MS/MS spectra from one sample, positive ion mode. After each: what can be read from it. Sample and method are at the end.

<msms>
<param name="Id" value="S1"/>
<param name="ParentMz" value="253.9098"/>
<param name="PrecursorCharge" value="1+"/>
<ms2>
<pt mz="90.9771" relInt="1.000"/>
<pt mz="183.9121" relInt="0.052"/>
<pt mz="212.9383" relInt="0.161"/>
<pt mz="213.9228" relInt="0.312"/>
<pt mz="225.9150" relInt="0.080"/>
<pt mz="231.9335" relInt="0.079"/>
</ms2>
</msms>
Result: Likely inorganic or metal-containing ion. Estimated probability 0.80. Eluted at 1.9 min.

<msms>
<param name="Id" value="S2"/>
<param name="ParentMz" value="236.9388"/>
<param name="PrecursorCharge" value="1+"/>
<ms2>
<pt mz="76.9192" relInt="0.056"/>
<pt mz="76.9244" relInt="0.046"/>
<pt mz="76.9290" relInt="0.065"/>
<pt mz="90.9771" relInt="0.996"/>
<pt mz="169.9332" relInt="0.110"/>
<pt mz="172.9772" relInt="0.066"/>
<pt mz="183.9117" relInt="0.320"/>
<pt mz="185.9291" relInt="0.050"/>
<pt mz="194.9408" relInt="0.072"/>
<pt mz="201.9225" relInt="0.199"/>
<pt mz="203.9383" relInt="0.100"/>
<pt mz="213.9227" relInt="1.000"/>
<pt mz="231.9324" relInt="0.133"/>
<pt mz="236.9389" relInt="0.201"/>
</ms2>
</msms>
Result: Likely inorganic or metal-containing ion. Estimated probability 0.80. Eluted at 1.9 min.

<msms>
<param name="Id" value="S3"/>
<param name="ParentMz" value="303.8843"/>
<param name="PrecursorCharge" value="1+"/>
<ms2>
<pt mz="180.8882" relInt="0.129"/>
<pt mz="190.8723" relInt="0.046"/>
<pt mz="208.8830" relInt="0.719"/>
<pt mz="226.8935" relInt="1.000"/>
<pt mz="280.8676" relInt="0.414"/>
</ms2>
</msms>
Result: Likely inorganic or metal-containing ion. Estimated probability 0.80. Eluted at 2.1 min.

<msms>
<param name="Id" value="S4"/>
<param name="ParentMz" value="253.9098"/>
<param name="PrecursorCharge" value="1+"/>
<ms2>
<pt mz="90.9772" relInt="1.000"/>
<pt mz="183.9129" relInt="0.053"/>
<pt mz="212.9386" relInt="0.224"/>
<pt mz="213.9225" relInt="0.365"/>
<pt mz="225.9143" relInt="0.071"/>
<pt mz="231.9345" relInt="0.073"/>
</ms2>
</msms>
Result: Likely inorganic or metal-containing ion. Estimated probability 0.80. Eluted at 2.3 min.

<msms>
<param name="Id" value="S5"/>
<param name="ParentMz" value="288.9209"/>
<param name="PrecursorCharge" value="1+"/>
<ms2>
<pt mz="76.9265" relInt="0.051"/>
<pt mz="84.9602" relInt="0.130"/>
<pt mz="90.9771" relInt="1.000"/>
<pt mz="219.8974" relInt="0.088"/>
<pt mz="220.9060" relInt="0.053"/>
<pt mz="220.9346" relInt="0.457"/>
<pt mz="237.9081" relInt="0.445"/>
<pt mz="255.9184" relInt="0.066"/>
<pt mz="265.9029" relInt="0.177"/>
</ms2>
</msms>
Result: Likely inorganic or metal-containing ion. Estimated probability 0.80. Eluted at 2.4 min.

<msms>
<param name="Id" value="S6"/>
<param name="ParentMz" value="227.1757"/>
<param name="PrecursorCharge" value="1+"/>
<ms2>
<pt mz="86.0605" relInt="0.065" annotation="C4H8NO+"/>
<pt mz="86.0970" relInt="0.069" annotation="C5H12N+"/>
<pt mz="90.9771" relInt="0.946"/>
<pt mz="100.1124" relInt="1.000" annotation="C6H14N+"/>
<pt mz="158.9641" relInt="0.112"/>
<pt mz="209.1309" relInt="0.052"/>
<pt mz="209.1646" relInt="0.330" annotation="C12H21N2O+ loss of H2O"/>
<pt mz="227.1750" relInt="0.480" annotation="C12H23N2O2+ precursor"/>
</ms2>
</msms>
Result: [M+H]+ of C12H22N2O2; best candidate, uncertain: 1,8-diazacyclotetradecane-2,7-dione, O=C1CCCCC(=O)NCCCCCCN1. A better scan would help confirm this. Estimated probability 0.59. Eluted at 2.5 min.
Possible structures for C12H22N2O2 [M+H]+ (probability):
- 0.59 1,8-diazacyclotetradecane-2,7-dione, O=C1CCCCC(=O)NCCCCCCN1
- 0.41 something else

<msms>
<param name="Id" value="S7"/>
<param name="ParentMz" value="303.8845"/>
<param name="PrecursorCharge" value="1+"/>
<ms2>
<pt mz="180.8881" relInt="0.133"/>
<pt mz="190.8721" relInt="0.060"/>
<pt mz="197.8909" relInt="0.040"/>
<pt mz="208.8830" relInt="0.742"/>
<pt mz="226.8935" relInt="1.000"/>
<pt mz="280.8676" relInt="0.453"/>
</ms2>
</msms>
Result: Likely inorganic or metal-containing ion. Estimated probability 0.80. Eluted at 2.6 min.

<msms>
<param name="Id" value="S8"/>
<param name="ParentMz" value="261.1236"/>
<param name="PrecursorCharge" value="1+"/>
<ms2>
<pt mz="86.0606" relInt="0.082" annotation="C4H8NO+"/>
<pt mz="98.0603" relInt="0.067" annotation="C5H8NO+"/>
<pt mz="107.0495" relInt="0.257" annotation="C7H7O+"/>
<pt mz="120.0808" relInt="0.176" annotation="C8H10N+"/>
<pt mz="136.0757" relInt="0.604" annotation="C8H10NO+"/>
<pt mz="147.0438" relInt="0.052" annotation="C9H7O2+"/>
<pt mz="154.0735" relInt="0.066" annotation="C7H10N2O2+•"/>
<pt mz="155.0815" relInt="0.133" annotation="C7H11N2O2+"/>
<pt mz="166.9459" relInt="0.061"/>
<pt mz="188.1070" relInt="0.036" annotation="C12H14NO+ loss of C2H3NO2"/>
<pt mz="194.9407" relInt="0.206"/>
<pt mz="197.1281" relInt="0.060"/>
<pt mz="212.9511" relInt="0.103"/>
<pt mz="215.1179" relInt="0.032" annotation="C13H15N2O+ loss of CH2O2"/>
<pt mz="217.9561" relInt="0.050"/>
<pt mz="233.1281" relInt="0.111" annotation="C13H17N2O2+ loss of CO"/>
<pt mz="237.9086" relInt="0.085"/>
<pt mz="261.1233" relInt="1.000" annotation="C14H17N2O3+ precursor"/>
</ms2>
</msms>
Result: [M+H]+ of C14H16N2O3; a weak lead is cyclo(tyrosyl-prolyl), O=C1NC(Cc2ccc(O)cc2)C(=O)N2CCCC12 or something close to it. Estimated probability 0.65. Eluted at 2.7 min.
Possible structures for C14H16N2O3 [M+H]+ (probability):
- 0.65 cyclo(tyrosyl-prolyl), O=C1NC(Cc2ccc(O)cc2)C(=O)N2CCCC12
- 0.04 O=C1NC2CCCN(C2=O)C1Cc1ccc(O)cc1
- 0.31 something else

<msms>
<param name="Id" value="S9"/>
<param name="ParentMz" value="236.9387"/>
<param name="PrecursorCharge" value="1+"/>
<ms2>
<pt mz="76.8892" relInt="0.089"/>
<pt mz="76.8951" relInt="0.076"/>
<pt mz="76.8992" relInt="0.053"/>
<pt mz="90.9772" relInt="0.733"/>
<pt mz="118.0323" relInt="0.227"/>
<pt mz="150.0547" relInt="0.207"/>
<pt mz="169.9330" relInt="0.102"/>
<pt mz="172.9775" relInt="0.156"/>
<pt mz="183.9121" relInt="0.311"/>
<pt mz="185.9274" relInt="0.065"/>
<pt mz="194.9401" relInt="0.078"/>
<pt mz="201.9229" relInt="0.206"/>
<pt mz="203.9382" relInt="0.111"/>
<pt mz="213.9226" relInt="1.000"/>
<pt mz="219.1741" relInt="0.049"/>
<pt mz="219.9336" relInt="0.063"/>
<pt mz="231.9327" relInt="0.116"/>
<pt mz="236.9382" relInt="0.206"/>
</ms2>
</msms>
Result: Likely inorganic or metal-containing ion. Estimated probability 0.80. Eluted at 2.7 min.

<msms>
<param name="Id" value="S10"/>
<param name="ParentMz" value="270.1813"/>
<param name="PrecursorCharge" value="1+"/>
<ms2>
<pt mz="76.9085" relInt="0.040"/>
<pt mz="76.9235" relInt="0.045"/>
<pt mz="84.0813" relInt="0.121" annotation="C5H10N+"/>
<pt mz="112.0760" relInt="0.044" annotation="C6H10NO+"/>
<pt mz="126.0913" relInt="0.071" annotation="C7H12NO+"/>
<pt mz="127.0865" relInt="0.102" annotation="C6H11N2O+"/>
<pt mz="183.1495" relInt="0.075" annotation="C10H19N2O+ loss of C3H5NO2"/>
<pt mz="210.1609" relInt="0.045" annotation="C11H20N3O+ loss of C2H4O2"/>
<pt mz="211.1441" relInt="1.000" annotation="C11H19N2O2+ loss of C2H5NO"/>
<pt mz="228.1706" relInt="0.538" annotation="C11H22N3O2+ loss of C2H2O"/>
<pt mz="270.1810" relInt="0.798" annotation="C13H24N3O3+ precursor"/>
</ms2>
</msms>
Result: Ion C13H24N3O3+, likely [M+H]+ of C13H23N3O3; structure open. Likely class: Carboxylic acids and derivatives. Estimated probability 0.86. Eluted at 2.7 min.
Possible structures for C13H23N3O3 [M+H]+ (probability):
- 0.16 CC(=O)NCCCCC1NC(=O)C(C(C)C)NC1=O (in silico)
- 0.84 something else

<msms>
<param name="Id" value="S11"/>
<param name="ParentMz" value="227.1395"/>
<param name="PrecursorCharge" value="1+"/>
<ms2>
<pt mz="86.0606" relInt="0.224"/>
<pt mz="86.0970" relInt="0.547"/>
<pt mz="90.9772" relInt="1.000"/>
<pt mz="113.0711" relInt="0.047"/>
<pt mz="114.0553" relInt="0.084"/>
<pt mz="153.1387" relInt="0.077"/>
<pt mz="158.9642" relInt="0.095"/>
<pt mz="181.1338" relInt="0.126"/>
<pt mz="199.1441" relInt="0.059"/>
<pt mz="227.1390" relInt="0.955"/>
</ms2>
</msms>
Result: Ion C11H19N2O3+, likely [M+H]+ of C11H18N2O3; structure open. Eluted at 2.8 min.

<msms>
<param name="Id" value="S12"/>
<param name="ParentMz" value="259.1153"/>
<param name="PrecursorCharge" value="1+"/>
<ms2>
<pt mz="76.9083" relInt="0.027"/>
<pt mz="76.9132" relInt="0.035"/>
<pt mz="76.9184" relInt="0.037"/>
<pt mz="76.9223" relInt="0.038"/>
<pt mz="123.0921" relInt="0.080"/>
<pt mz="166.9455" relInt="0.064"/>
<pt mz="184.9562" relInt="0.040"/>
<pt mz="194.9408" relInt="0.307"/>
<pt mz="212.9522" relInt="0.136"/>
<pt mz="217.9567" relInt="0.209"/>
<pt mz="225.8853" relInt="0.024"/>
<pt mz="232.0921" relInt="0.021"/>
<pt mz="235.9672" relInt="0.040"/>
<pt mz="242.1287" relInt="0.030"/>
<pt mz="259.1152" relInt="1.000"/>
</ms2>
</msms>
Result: Likely inorganic or metal-containing ion. Estimated probability 0.80. Eluted at 2.9 min.

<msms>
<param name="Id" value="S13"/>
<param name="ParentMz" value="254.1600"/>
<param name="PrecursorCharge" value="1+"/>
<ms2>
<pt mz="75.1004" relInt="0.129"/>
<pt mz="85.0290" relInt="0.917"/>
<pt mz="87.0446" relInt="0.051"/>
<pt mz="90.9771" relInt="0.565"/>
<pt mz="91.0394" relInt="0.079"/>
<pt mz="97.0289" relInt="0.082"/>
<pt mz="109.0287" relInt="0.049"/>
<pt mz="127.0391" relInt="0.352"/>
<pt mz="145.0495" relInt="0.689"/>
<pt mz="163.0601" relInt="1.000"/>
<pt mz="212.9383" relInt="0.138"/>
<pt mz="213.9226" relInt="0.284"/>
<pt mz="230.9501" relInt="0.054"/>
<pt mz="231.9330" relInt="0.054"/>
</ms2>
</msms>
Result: Ion formula probably C10H24NO6+. The call may need more than this one scan. Some main peaks are unassigned, so the spectrum may be mixed. Eluted at 2.9 min.

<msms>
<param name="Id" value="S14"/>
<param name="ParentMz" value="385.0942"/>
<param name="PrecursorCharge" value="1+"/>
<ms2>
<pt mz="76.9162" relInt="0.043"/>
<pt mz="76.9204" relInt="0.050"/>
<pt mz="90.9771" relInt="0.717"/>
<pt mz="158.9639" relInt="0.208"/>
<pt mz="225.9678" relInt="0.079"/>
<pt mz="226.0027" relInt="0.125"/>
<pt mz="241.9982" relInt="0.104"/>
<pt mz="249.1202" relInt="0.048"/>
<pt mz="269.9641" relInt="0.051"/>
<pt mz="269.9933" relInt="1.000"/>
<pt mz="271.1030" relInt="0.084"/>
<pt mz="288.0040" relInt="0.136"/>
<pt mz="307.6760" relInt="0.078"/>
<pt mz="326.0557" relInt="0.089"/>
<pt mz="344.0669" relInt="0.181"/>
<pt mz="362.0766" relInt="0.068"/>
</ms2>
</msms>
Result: Reads as iron adduct ion (FeC16H25O7+). Estimated probability 0.58. Eluted at 2.9 min.

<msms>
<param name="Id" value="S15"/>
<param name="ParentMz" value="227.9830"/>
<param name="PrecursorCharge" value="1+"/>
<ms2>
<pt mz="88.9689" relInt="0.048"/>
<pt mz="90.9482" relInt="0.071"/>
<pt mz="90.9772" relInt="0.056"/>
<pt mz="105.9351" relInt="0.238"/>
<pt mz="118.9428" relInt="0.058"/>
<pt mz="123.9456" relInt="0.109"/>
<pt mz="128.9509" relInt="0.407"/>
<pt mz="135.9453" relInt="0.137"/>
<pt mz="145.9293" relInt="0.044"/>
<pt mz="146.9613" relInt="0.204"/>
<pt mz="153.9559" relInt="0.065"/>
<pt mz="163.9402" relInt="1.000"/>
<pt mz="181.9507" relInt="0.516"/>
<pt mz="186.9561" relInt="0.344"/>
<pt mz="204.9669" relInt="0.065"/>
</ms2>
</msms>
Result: Likely inorganic or metal-containing ion. Estimated probability 0.80. Eluted at 3.0 min.

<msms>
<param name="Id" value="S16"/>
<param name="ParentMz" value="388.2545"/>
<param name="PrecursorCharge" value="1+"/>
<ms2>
<pt mz="76.9069" relInt="0.052"/>
<pt mz="76.9116" relInt="0.056"/>
<pt mz="89.0602" relInt="1.000" annotation="C4H9O2+ from *CCOCCO"/>
<pt mz="129.0312" relInt="0.101"/>
<pt mz="133.0860" relInt="0.733" annotation="C6H13O3+ from *CCOCCOCCO"/>
<pt mz="177.1124" relInt="0.232" annotation="C8H17O4+ from *CCOCCOCCOCCO"/>
<pt mz="201.0753" relInt="0.156" annotation="C9H13O5+"/>
<pt mz="327.2021" relInt="0.057" annotation="C14H31O8+ from *OCCOCCOCCOCCOCCOCCOCCO"/>
<pt mz="371.2275" relInt="0.438" annotation="C16H35O9+ loss of NH3"/>
</ms2>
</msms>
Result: Likely Octaethylene glycol, OCCOCCOCCOCCOCCOCCOCCOCCO (C16H34O9, [M+NH4]+). Likely class: Organooxygen compounds. Estimated probability 0.90. Eluted at 3.0 min.
Possible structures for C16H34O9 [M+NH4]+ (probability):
- 0.90 Octaethylene glycol, OCCOCCOCCOCCOCCOCCOCCOCCO
- 0.10 something else

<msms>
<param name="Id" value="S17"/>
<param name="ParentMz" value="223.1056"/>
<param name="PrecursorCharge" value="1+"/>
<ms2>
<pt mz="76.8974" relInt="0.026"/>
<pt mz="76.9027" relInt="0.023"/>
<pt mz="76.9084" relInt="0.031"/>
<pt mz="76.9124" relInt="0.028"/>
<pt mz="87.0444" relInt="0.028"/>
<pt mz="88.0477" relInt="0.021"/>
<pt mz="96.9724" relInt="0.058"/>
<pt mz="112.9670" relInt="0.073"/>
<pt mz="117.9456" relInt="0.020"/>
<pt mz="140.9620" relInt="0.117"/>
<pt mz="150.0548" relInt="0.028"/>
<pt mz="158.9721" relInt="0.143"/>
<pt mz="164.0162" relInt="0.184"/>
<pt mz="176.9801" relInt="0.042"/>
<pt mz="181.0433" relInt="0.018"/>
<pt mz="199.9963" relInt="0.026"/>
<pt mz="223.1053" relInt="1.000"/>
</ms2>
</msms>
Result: Ion formula C9H16N2NaO3+; adduct and structure open. Another ion of the same compound would help confirm this. Eluted at 3.1 min.

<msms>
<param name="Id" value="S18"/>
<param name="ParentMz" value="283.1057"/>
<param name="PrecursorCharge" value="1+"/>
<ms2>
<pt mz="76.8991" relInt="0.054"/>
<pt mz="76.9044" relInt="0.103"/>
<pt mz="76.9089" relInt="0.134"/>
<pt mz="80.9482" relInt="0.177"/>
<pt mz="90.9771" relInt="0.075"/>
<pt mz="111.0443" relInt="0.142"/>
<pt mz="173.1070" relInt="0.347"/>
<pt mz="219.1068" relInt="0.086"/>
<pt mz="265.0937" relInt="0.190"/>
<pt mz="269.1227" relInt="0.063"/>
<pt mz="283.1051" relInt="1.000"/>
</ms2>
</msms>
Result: Ion formula probably C14H16N2NaO3+. A better scan would help confirm this. Eluted at 3.1 min.

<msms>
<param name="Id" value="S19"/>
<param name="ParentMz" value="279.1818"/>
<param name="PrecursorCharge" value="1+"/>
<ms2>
<pt mz="158.0600" relInt="0.484"/>
<pt mz="175.0866" relInt="1.000" annotation="C10H11N2O+"/>
<pt mz="176.0704" relInt="0.067" annotation="C10H10NO2+"/>
<pt mz="234.1236" relInt="0.164" annotation="C12H16N3O2+ loss of C2H7N"/>
</ms2>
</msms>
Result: Ion C14H23N4O2+, likely [M+H]+ of C14H22N4O2; structure open. Estimated probability 0.88. Eluted at 3.1 min.

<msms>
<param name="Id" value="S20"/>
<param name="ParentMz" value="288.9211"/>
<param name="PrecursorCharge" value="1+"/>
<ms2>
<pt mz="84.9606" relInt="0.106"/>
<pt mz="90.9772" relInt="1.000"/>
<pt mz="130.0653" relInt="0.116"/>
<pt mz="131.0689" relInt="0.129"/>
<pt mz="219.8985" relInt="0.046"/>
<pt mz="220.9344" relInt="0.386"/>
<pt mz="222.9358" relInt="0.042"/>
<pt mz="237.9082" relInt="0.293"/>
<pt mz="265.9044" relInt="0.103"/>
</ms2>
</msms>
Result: Likely inorganic or metal-containing ion. Estimated probability 0.80. Eluted at 3.1 min.

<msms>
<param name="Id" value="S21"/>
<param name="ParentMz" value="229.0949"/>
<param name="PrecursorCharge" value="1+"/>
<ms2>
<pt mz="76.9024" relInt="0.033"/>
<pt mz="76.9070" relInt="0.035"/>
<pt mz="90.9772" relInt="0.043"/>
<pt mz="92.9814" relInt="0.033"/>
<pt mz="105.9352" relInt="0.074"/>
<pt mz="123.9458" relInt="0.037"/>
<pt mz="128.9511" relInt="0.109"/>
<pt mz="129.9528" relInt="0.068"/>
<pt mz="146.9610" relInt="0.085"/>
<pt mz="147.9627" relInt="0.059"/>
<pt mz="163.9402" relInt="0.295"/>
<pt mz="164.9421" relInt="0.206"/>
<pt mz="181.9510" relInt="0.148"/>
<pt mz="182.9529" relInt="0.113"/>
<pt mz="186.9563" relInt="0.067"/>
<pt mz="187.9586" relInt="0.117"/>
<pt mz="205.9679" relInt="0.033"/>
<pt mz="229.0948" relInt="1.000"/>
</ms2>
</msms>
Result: Ion formula C11H14N2NaO2+; adduct and structure open. Another ion of the same compound would help confirm this. Eluted at 3.1 min.

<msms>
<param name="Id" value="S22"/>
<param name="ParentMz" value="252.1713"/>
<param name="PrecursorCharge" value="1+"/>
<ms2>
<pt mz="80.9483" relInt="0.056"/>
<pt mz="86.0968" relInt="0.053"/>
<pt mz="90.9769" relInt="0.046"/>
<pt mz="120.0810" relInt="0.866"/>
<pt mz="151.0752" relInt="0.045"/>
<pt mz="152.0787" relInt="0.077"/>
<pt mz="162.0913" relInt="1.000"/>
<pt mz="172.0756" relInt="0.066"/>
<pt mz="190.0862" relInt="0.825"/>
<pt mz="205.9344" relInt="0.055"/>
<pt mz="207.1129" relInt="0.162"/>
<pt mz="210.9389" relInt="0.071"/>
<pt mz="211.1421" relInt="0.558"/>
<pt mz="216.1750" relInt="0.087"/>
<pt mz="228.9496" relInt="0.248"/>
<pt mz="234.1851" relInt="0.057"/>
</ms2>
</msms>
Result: Neutral losses: C2H7N to 207.1129. Low-mass fragments fit 120.0810 C8H10N+, 86.0968 C5H12N+. Formula: undetermined. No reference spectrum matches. Eluted at 3.1 min.

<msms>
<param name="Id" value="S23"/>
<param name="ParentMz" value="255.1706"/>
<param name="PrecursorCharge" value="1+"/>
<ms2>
<pt mz="151.0753" relInt="1.000" annotation="C9H11O2+"/>
<pt mz="168.1019" relInt="0.186" annotation="C9H14NO2+ loss of C4H9NO"/>
<pt mz="183.9124" relInt="0.052"/>
<pt mz="210.1124" relInt="0.574" annotation="C11H16NO3+ loss of C2H7N"/>
<pt mz="213.9226" relInt="0.249"/>
<pt mz="231.9322" relInt="0.054"/>
<pt mz="236.9390" relInt="0.041"/>
</ms2>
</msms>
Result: Ion C13H23N2O3+, likely [M+NH4]+ of C13H19NO3; structure open. Estimated probability 0.86. Eluted at 3.2 min.
Possible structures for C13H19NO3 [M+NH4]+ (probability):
- 0.15 CCCC(=O)NCCc1ccc(O)c(OC)c1 (in silico)
- 0.06 COc1cc(CCNC(=O)C(C)C)ccc1O (in silico)
- 0.79 something else

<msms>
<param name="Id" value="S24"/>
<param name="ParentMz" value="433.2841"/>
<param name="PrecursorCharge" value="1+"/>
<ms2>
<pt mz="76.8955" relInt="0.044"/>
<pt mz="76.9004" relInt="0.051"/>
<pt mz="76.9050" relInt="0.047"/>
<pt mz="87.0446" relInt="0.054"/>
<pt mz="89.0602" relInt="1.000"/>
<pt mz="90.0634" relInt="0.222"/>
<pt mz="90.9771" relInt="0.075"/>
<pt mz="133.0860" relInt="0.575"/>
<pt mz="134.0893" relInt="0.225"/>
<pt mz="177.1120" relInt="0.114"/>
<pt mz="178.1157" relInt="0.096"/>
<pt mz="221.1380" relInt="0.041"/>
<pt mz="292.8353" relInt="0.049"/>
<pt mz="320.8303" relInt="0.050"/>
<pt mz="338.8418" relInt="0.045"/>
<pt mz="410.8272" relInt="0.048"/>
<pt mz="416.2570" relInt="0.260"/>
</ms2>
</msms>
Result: [M+NH4]+ of C18H38O10; best candidate, uncertain: Nonaethylene glycol, OCCOCCOCCOCCOCCOCCOCCOCCOCCO. The selected precursor is its M+1 isotope peak. Estimated probability 0.65. Eluted at 3.2 min.

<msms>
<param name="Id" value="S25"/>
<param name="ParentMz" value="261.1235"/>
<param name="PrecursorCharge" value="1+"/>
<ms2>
<pt mz="86.0606" relInt="0.344" annotation="C4H8NO+"/>
<pt mz="114.0553" relInt="0.116" annotation="C5H8NO2+"/>
<pt mz="120.0810" relInt="1.000" annotation="C8H10N+"/>
<pt mz="170.0684" relInt="0.060"/>
<pt mz="194.9406" relInt="0.068"/>
<pt mz="212.9511" relInt="0.042"/>
<pt mz="215.1178" relInt="0.042" annotation="C13H15N2O+ loss of CH2O2"/>
<pt mz="233.1286" relInt="0.062" annotation="C13H17N2O2+ loss of CO"/>
<pt mz="237.9077" relInt="0.047"/>
<pt mz="261.1232" relInt="0.794" annotation="C14H17N2O3+ precursor"/>
</ms2>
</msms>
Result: [M+H]+ of C14H16N2O3; a weak lead is cyclo(Phe-4-Hyp), O=C1C(Cc2ccccc2)N=C(O)C2CC(O)CN12 or something close to it. Likely class: Carboxylic acids and derivatives. Estimated probability 0.59. Eluted at 3.2 min.
Possible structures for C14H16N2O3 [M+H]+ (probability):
- 0.50 cyclo(Phe-4-Hyp), O=C1C(Cc2ccccc2)N=C(O)C2CC(O)CN12
- 0.10 cyclo(-L-Phe-D-6-Hyp), O=C1C(Cc2ccccc2)N=C(O)C2(O)CCCN12
- 0.40 something else

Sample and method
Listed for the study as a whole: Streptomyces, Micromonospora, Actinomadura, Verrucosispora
Acquired on: Q Exactive
Material: bacterial culture crude extract
Strain: PTE-052
Time: 7 days
Medium: medium A1
Method: Q Exactive, C18, positive mode
Extract: ethyl acetate
Project: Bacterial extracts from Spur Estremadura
